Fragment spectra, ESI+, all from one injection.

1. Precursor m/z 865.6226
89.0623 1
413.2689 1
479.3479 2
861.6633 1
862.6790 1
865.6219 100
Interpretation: Tentative composition C44H90NaO14+. Another ion of the same compound would help confirm this. RT = 8.1 min

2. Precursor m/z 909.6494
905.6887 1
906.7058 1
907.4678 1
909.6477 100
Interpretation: Tentative composition C46H94NaO15+. Another ion of the same compound would help confirm this. RT = 8.1 min

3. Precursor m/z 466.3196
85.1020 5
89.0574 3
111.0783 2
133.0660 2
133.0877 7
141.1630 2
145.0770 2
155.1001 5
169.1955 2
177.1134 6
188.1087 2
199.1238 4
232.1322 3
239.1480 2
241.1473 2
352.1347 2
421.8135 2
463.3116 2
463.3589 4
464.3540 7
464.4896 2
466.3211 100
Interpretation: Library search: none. No formula scored well. By mass alone: 169.1955 C12H25+, 141.1630 C10H21+. RT = 8.1 min

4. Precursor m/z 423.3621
81.0691 6 C6H9+
95.0852 11 C7H11+
107.0850 8 C8H11+
109.1017 9 C8H13+
121.1001 17 C9H13+
123.1171 10 C9H15+
133.1013 8 C10H13+
135.1175 7 C10H15+
147.1156 6 C11H15+
159.1162 8 C12H15+
161.1327 9 C12H17+
189.1629 7 C14H21+
191.1794 7 C14H23+
205.1581 9 C14H21O+
205.1942 10 C15H25+
217.1949 13 C16H25+
219.1746 16 C15H23O+
231.2087 6
327.2667 52 C23H35O+ (C7H12 lost)
328.2700 7
339.2669 14 C24H35O+ (C6H12 lost)
423.3614 100 C30H47O+ (precursor)
Interpretation: C30H47O+; most likely C30H46O as [M+H]+. No structure assigned. RT = 8.2 min

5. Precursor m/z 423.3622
95.0843 18
107.0849 8 C8H11+
109.0996 15
121.1012 21 C9H13+
123.1164 14 C9H15+
133.1010 17 C10H13+
135.1166 16 C10H15+
147.1182 9
149.1306 11
161.1307 9
175.1501 18
177.1638 10 C13H21+
191.1793 8 C14H23+
205.1591 11 C14H21O+
217.1586 8 C15H21O+
217.1963 16
219.1737 16 C15H23O+
241.1947 9 C18H25+
327.2670 51 C23H35O+ (C7H12 lost)
328.2741 9 C23H36O+•
339.2672 19 C24H35O+ (C6H12 lost)
423.3617 100 C30H47O+ (precursor)
Interpretation: C30H47O+; most likely C30H46O as [M+H]+. No structure assigned. RT = 8.2 min

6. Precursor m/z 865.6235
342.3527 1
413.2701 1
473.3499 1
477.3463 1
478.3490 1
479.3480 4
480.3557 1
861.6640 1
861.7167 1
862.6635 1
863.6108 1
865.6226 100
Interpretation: Tentative composition C44H90NaO14+. Another ion of the same compound would help confirm this. RT = 8.2 min

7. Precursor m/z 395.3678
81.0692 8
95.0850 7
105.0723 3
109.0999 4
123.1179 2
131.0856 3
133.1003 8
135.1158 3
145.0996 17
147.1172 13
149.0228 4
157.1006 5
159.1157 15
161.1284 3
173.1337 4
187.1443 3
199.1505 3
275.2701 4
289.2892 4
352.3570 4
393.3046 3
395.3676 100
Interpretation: Ion formula C29H47+; adduct and structure open. A better scan would help confirm this. RT = 8.2 min

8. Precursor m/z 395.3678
81.0691 5 C6H9+
83.0864 2
85.1001 2 C6H13+
95.0851 3 C7H11+
97.1017 3 C7H13+
107.0853 2 C8H11+
109.1027 2
125.1325 2 C9H17+
131.0858 2 C10H11+
133.1005 5 C10H13+
145.1001 10 C11H13+
146.1038 2
147.1173 5 C11H15+
159.1160 9 C12H15+
173.1305 5
175.1515 2
199.1483 2 C15H19+
227.1812 2
247.2444 2
255.2119 2
275.2732 3 C20H35+
395.3678 100 C29H47+ (precursor)
Interpretation: Tentative composition C29H47+. Likely class: Steroids and steroid derivatives. RT = 8.2 min.
Possible structures (probability): 19% Ikshusterol, CCC(CCC(C)C1CCC2C3C(O)C=C4CC(O)CCC4(C)C3CCC12C)C(C)C as [M+H-2H2O]+; 4% Stigmast-4-ene-3,6-diol, CCC(CCC(C)C1CCC2C3CC(O)C4=CC(O)CCC4(C)C3CCC12C)C(C)C as [M+H-2H2O]+; 4% CCC(CCC(C)C1CCC2C3C=CC4=CC=CCC4(C)C3CCC12C)C(C)C as [M+H]+; 73% something else

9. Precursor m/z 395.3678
81.0696 6 C6H9+
85.1005 2 C6H13+
95.0853 4 C7H11+
105.0691 3 C8H9+
107.0859 2 C8H11+
109.1014 3 C8H13+
121.1021 2
131.0853 3 C10H11+
133.1013 7 C10H13+
145.1005 12 C11H13+
147.1166 6 C11H15+
157.1016 3 C12H13+
159.1167 11 C12H15+
161.1327 2 C12H17+
173.1324 3 C13H17+
185.1317 2 C14H17+
199.1478 3 C15H19+
213.1653 2
241.1923 2
255.2119 3
275.2731 2 C20H35+
395.3681 100 C29H47+ (precursor)
Interpretation: Tentative composition C29H47+. Likely class: Steroids and steroid derivatives. RT = 8.2 min.
Possible structures (probability): 19% Ikshusterol, CCC(CCC(C)C1CCC2C3C(O)C=C4CC(O)CCC4(C)C3CCC12C)C(C)C as [M+H-2H2O]+; 4% Stigmast-4-ene-3,6-diol, CCC(CCC(C)C1CCC2C3CC(O)C4=CC(O)CCC4(C)C3CCC12C)C(C)C as [M+H-2H2O]+; 4% CCC(CCC(C)C1CCC2C3C=CC4=CC=CCC4(C)C3CCC12C)C(C)C as [M+H]+; 73% something else

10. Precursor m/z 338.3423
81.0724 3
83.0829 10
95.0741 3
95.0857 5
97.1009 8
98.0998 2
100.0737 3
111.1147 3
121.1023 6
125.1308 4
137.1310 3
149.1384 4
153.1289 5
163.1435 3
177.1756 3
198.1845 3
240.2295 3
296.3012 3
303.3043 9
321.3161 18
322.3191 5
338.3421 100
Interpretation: Likely the lipid FA 22:1 amide (C22H43NO, [M+H]+). RT = 8.2 min

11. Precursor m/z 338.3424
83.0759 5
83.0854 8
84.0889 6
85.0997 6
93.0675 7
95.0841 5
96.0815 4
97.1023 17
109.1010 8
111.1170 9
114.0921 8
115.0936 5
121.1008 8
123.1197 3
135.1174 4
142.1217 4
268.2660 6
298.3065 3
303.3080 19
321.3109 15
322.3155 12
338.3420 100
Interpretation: Ion formula C22H44NO+; adduct and structure open. RT = 8.2 min

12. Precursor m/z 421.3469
95.0855 6 C7H11+
109.1008 8 C8H13+
111.0816 6
119.0843 6
133.0851 6
133.1012 8 C10H13+
149.0924 7
161.1317 7 C12H17+
165.1618 6
173.1306 20
174.1411 15
191.1632 8
203.1892 9
205.1961 7
217.1591 100 C15H21O+
217.1949 7 C16H25+
231.1682 7
311.2390 8
404.2899 6
419.2780 8
419.3347 7
421.3459 80 C30H45O+ (precursor)
Interpretation: Tentative composition C30H45O+. RT = 8.4 min.
Possible structures for C30H46O2 [M+H-H2O]+ (probability): 10% CC(C)C1C(O)CC2(C)CCC3(C)C(=CCC4C5(C)C=CC(=O)C(C)(C)C5CCC43C)C12; 90% something else

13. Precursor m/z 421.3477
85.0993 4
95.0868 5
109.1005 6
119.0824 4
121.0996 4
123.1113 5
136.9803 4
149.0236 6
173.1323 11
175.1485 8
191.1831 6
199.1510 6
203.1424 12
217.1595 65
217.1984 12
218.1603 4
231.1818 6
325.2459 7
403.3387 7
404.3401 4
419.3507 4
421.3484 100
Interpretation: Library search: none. No formula scored well. By mass alone: 173.1323 C13H17+, 109.1005 C8H13+. RT = 8.5 min

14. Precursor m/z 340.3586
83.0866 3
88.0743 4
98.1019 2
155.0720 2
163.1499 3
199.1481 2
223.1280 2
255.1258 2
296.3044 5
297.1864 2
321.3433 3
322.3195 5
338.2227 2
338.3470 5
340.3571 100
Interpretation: Tentative composition C22H46NO+. A better scan would help confirm this. RT = 8.5 min

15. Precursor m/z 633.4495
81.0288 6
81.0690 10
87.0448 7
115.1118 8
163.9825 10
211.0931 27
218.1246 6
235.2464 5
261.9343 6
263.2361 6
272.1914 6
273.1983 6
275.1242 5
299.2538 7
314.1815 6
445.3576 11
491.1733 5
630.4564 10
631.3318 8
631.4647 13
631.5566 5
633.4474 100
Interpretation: Tentative composition C39H62NaO5+. Another ion of the same compound would help confirm this. RT = 8.5 min
